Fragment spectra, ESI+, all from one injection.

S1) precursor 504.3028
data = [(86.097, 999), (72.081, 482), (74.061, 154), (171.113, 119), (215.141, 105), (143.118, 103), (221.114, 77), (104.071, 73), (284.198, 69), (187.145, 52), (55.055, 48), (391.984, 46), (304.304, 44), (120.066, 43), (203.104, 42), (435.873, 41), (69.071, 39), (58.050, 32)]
Fragments with one fitting formula: 171.113 C8H15N2O2+, 143.118 C7H15N2O+, 104.071 C4H10NO2+, 86.097 C5H12N+, 72.081 C4H10N+. Commonly read as 86.097 (leucine or isoleucine immonium), though other structures fit. Formula candidates: C22H42N5O8+ 0.13. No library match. Energy setting: 27.5.

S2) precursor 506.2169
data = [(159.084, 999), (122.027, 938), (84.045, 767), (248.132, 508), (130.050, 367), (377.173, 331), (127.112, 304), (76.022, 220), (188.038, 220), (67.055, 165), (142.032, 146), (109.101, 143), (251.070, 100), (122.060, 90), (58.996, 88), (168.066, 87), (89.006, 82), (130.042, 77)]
Fragments with one fitting formula: 168.066 C8H10NO3+, 130.050 C5H8NO3+, 127.112 C8H15O+, 122.060 C7H8NO+, 109.101 C8H13+, 84.045 C4H6NO+, 67.055 C5H7+. Commonly read as 84.045 (glutamate or glutamine fragment), though other structures fit. Formula candidates: C21H36N3O9S+ 0.17. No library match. Energy setting: 27.5.

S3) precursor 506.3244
data = [(365.308, 999), (67.055, 967, "C5H7+"), (81.070, 715, "C6H9+"), (95.086, 571, "C7H11+"), (62.061, 553, "C2H8NO+"), (55.055, 393, "C4H7+"), (69.071, 325, "C5H9+"), (93.070, 320, "C7H9+"), (109.101, 282, "C8H13+"), (57.034, 228, "C3H5O+"), (161.076, 203)]
Composition C25H49NO7P+; not identified further. Likely class: Glycerophospholipids. Energy setting: 27.5.

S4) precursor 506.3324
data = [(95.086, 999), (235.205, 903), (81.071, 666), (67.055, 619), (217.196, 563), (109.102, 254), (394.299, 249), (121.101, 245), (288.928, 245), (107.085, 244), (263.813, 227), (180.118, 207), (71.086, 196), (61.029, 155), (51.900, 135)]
Fragments with one fitting formula: 121.101 C9H13+, 109.102 C8H13+, 107.085 C8H11+, 95.086 C7H11+, 81.071 C6H9+, 67.055 C5H7+. No confident formula. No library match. Energy setting: 27.5.

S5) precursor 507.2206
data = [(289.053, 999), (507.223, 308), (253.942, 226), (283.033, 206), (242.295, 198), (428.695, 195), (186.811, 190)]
Tentative composition C24H36NaO10+. Energy setting: 27.5.

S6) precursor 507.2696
data = [(195.003, 999, "C3H9NaO6P+"), (313.274, 335, "C19H37O3+"), (57.071, 327, "C4H9+"), (81.070, 208, "C6H9+"), (95.086, 201, "C7H11+"), (67.055, 155, "C5H7+"), (85.102, 127, "C6H13+"), (71.086, 125, "C5H11+"), (57.034, 108, "C3H5O+"), (507.274, 104, "precursor"), (69.070, 77, "C5H9+"), (468.463, 73), (241.046, 69, "C5H15NaO7P+"), (55.055, 66, "C4H7+"), (280.324, 66), (184.073, 62), (51.934, 51)]
Likely the lipid LPG 16:0 (C22H45O9P, [M+Na]+). Energy setting: 27.5.

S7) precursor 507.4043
data = [(81.070, 999, "C6H9+"), (507.407, 664, "precursor"), (67.055, 658, "C5H7+"), (57.071, 476, "C4H9+"), (93.070, 435, "C7H9+"), (95.086, 410, "C7H11+"), (71.086, 397, "C5H11+"), (83.086, 294, "C6H11+"), (109.101, 219, "C8H13+"), (69.071, 198, "C5H9+"), (55.055, 186, "C4H7+"), (107.086, 179, "C8H11+"), (85.102, 139, "C6H13+"), (91.055, 134, "C7H7+"), (133.101, 123, "C10H13+"), (149.133, 114, "C11H17+"), (79.055, 102, "C6H7+"), (97.102, 100, "C7H13+")]
Tentative composition C31H55O5+. Energy setting: 27.5.

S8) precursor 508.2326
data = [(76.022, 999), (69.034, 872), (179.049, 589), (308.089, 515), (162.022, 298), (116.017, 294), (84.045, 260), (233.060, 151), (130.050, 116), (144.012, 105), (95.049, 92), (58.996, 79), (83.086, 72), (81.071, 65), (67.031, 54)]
Fragments with one fitting formula: 130.050 C5H8NO3+, 95.049 C6H7O+, 84.045 C4H6NO+, 83.086 C6H11+. Commonly read as 84.045 (glutamate or glutamine fragment), though other structures fit. No confident formula. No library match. Energy setting: 27.5.

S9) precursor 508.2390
data = [(85.029, 999, "C4H5O2+"), (207.138, 800, "C13H19O2+"), (127.039, 536, "C6H7O3+"), (105.019, 526, "C3H5O4+"), (109.029, 423, "C6H5O2+"), (81.071, 405, "C6H9+"), (225.150, 394, "C13H21O3+"), (69.034, 373, "C4H5O+"), (81.034, 355, "C5H5O+"), (105.070, 352, "C8H9+"), (123.081, 322, "C8H11O+"), (91.055, 311, "C7H7+"), (194.965, 310, "C3HNO9+•"), (80.873, 282), (55.018, 277, "C3H3O+"), (415.246, 270), (87.008, 256, "C3H3O3+")]
Tentative composition C22H38NO12+. Energy setting: 27.5.

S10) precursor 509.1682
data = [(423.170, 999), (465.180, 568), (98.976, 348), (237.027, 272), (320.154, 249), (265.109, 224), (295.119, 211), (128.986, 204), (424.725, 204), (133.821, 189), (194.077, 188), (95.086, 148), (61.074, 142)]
Losses from the precursor: CO2 to 465.180, C3H2O3 to 423.170. No confident formula. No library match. Energy setting: 27.5.

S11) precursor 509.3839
data = [(67.055, 999, "C5H7+"), (109.102, 847, "C8H13+"), (133.102, 785, "C10H13+"), (57.071, 725, "C4H9+"), (81.071, 712, "C6H9+"), (253.144, 700, "C14H21O4+"), (509.384, 633, "precursor"), (95.086, 577, "C7H11+"), (71.086, 501, "C5H11+"), (69.071, 489, "C5H9+"), (105.071, 437, "C8H9+"), (107.086, 396, "C8H11+"), (151.111, 379, "C10H15O+"), (79.056, 376), (330.189, 283), (88.986, 245), (91.055, 245, "C7H7+"), (55.055, 198, "C4H7+")]
C30H53O6+; most likely C30H52O6 as [M+H]+. No structure assigned. Energy setting: 27.5.

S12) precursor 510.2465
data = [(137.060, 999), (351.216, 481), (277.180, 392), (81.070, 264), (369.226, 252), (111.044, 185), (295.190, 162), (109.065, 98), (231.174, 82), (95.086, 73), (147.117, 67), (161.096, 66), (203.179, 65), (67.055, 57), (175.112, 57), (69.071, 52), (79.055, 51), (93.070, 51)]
Fragments with one fitting formula: 147.117 C11H15+, 111.044 C6H7O2+, 109.065 C7H9O+, 95.086 C7H11+, 93.070 C7H9+, 81.070 C6H9+, 69.071 C5H9+, 67.055 C5H7+. Formula candidates: C27H37NNaO7+ 0.16. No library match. Energy setting: 27.5.

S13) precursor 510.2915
data = [(227.201, 999, "C14H27O2+"), (85.029, 884, "C4H5O2+"), (209.190, 620, "C14H25O+"), (127.039, 517, "C6H7O3+"), (81.034, 512, "C5H5O+"), (87.008, 435, "C3H3O3+"), (69.070, 400, "C5H9+"), (148.061, 400, "C5H10NO4+"), (105.019, 380, "C3H5O4+"), (69.034, 363, "C4H5O+"), (97.029, 356, "C5H5O2+"), (83.086, 326, "C6H11+"), (109.029, 318, "C6H5O2+"), (81.070, 316, "C6H9+"), (102.056, 299, "C4H8NO2+"), (301.697, 292), (109.101, 291, "C8H13+"), (95.086, 277, "C7H11+")]
Tentative composition C23H44NO11+. Energy setting: 27.5.

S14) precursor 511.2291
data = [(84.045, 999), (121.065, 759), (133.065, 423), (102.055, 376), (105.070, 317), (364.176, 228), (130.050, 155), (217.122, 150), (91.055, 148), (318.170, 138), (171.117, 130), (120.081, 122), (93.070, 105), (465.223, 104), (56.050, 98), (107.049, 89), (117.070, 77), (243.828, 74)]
Formula candidates: C24H35N2O10+ 0.70. If right, neutral C24H34N2O10, [M+H]+. Assuming C24H35N2O10+: assigned ions: 465.223 C23H33N2O8+, 364.176 C19H26NO6+, 318.170 C18H24NO4+, 171.117 C13H15+, 133.065 C9H9O+, 130.050 C5H8NO3+, 121.065 C8H9O+, 120.081 C8H10N+, 117.070 C9H9+, 107.049 C7H7O+, 105.070 C8H9+, 102.055 C4H8NO2+, 93.070 C7H9+, 91.055 C7H7+, 84.045 C4H6NO+, 56.050 C3H6N+. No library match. Energy setting: 27.5.

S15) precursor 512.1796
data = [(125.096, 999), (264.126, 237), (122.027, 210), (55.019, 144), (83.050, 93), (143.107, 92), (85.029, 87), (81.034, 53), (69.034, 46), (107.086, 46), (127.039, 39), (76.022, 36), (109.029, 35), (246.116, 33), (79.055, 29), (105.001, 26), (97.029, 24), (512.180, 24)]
Fragments with one fitting formula: 143.107 C8H15O2+, 125.096 C8H13O+, 85.029 C4H5O2+, 83.050 C5H7O+, 81.034 C5H5O+. No confident formula. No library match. Energy setting: 27.5.

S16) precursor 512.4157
data = [(89.060, 999, "C4H9O2+"), (133.086, 630, "C6H13O3+"), (57.071, 570, "C4H9+"), (130.086, 515), (283.263, 478), (327.203, 468, "C14H31O8+"), (71.086, 451, "C5H11+"), (256.263, 419), (88.076, 271), (102.092, 249), (177.112, 230, "C8H17O4+"), (386.153, 183), (241.941, 178), (446.203, 175), (259.992, 172), (249.907, 160), (70.066, 157), (85.101, 156, "C6H13+")]
Tentative composition C26H58NO8+. Energy setting: 27.5.

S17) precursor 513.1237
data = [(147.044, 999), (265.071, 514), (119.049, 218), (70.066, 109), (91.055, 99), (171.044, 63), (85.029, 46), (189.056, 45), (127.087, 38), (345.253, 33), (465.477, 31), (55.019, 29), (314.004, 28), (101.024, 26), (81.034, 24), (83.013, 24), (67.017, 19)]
Fragments with one fitting formula: 91.055 C7H7+, 70.066 C4H8N+. No confident formula. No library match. Energy setting: 27.5.

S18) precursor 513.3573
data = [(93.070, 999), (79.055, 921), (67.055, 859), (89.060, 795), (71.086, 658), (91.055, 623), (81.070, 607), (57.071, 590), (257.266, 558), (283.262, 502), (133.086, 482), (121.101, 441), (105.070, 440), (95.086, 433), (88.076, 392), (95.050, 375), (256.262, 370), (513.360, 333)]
Fragments with one fitting formula: 133.086 C6H13O3+, 121.101 C9H13+, 105.070 C8H9+, 95.086 C7H11+, 95.050 C6H7O+, 93.070 C7H9+, 91.055 C7H7+, 89.060 C4H9O2+, 88.076 C4H10NO+, 81.070 C6H9+, 79.055 C6H7+, 71.086 C5H11+, 67.055 C5H7+. Commonly read as 133.086 (polyethylene glycol unit), 91.055 (benzyl or tropylium), 89.060 (polyethylene glycol unit), though other structures fit. No confident formula. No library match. Energy setting: 27.5.

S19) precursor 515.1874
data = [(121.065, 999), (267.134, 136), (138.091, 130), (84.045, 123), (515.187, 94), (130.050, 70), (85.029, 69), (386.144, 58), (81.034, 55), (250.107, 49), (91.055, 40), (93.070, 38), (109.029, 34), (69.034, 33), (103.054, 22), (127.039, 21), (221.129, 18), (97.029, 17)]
Formula candidates: C22H31N2O12+ 0.61. If right, neutral C22H30N2O12, [M+H]+. Assuming C22H31N2O12+: main product ions: 267.134 C13H19N2O4+, 250.107 C13H16NO4+, 138.091 C8H12NO+, 130.050 C5H8NO3+, 121.065 C8H9O+, 91.055 C7H7+, 85.029 C4H5O2+, 84.045 C4H6NO+, 81.034 C5H5O+. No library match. Energy setting: 27.5.

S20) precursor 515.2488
data = [(249.185, 999, "C16H25O2+"), (85.065, 973, "C5H9O+"), (85.029, 900, "C4H5O2+"), (69.034, 735, "C4H5O+"), (267.196, 732, "C16H27O3+"), (81.034, 573, "C5H5O+"), (119.086, 568, "C9H11+"), (147.117, 551, "C11H15+"), (95.086, 545, "C7H11+"), (111.081, 507, "C7H11O+"), (127.039, 481, "C6H7O3+"), (151.075, 430, "C9H11O2+"), (515.249, 412, "precursor"), (93.070, 398, "C7H9+"), (109.029, 391, "C6H5O2+"), (97.029, 385, "C5H5O2+"), (81.070, 378, "C6H9+"), (133.101, 373, "C10H13+")]
Tentative composition C25H39O11+. Energy setting: 27.5.

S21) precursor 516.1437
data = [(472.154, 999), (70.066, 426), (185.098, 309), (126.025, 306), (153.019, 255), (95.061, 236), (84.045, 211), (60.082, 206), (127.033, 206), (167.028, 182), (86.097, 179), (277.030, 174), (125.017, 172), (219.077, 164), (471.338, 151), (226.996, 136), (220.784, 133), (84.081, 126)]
Fragments with one fitting formula: 95.061 C5H7N2+, 86.097 C5H12N+, 84.081 C5H10N+, 84.045 C4H6NO+, 70.066 C4H8N+. Commonly read as 86.097 (leucine or isoleucine immonium), 84.045 (glutamate or glutamine fragment), 70.066 (proline immonium), though other structures fit. Formula candidates: C24H26N3O8S+ 0.36. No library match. Energy setting: 27.5.

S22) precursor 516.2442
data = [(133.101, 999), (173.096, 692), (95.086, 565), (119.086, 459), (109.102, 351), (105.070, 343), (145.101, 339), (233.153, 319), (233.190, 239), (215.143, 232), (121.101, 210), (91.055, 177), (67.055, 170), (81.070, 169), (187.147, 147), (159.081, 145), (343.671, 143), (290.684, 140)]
Fragments with one fitting formula: 145.101 C11H13+, 133.101 C10H13+, 121.101 C9H13+, 119.086 C9H11+, 109.102 C8H13+, 105.070 C8H9+, 95.086 C7H11+, 91.055 C7H7+, 81.070 C6H9+. Commonly read as 91.055 (benzyl or tropylium), though other structures fit. No confident formula. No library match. Energy setting: 27.5.

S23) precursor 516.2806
data = [(133.101, 999, "C10H13+"), (95.086, 973, "C7H11+"), (233.190, 543, "C16H25O+"), (173.096, 526, "C12H13O+"), (145.101, 523, "C11H13+"), (109.101, 514, "C8H13+"), (105.070, 450, "C8H9+"), (119.086, 409, "C9H11+"), (121.101, 408, "C9H13+"), (107.086, 390, "C8H11+"), (93.070, 324, "C7H9+"), (159.117, 298, "C12H15+"), (67.055, 276, "C5H7+"), (187.148, 259, "C14H19+"), (189.163, 254, "C14H21+"), (81.071, 238, "C6H9+"), (233.154, 220, "C15H21O2+"), (173.132, 212, "C13H17+")]
Tentative composition C25H42NO10+. Energy setting: 27.5.

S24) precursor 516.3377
data = [(89.060, 999, "C4H9O2+"), (133.086, 663, "C6H13O3+"), (87.045, 603, "C4H7O2+"), (129.091, 395, "C7H13O2+"), (130.086, 237), (177.112, 209, "C8H17O4+"), (85.065, 194, "C5H9O+"), (173.117, 186, "C9H17O3+"), (126.091, 119), (499.311, 86, "C23H47O11+"), (117.091, 73, "C6H13O2+"), (67.055, 72, "C5H7+"), (73.065, 68, "C4H9O+"), (175.096, 62, "C8H15O4+"), (53.003, 60, "C3HO+"), (265.163, 43), (409.344, 43), (84.045, 40)]
Tentative composition C23H50NO11+. Energy setting: 27.5.

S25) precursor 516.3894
data = [(123.081, 999, "C8H11O+"), (95.086, 976, "C7H11+"), (243.123, 692, "C12H19O5+"), (313.273, 449), (81.070, 390, "C6H9+"), (57.071, 381, "C4H9+"), (105.070, 327, "C8H9+"), (79.055, 312, "C6H7+"), (71.086, 275, "C5H11+"), (85.102, 266, "C6H13+"), (481.350, 263), (419.255, 189), (388.791, 177), (430.679, 177), (187.098, 173, "C9H15O4+"), (271.018, 173), (198.764, 162), (134.828, 149)]
Tentative composition C28H54NO7+. Energy setting: 27.5.

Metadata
Study organism: Physcomitrium patens
Instrument: Q Exactive
Title: Reference metabolome of Physcomitrium patens, several tissues, redundant spectra removed
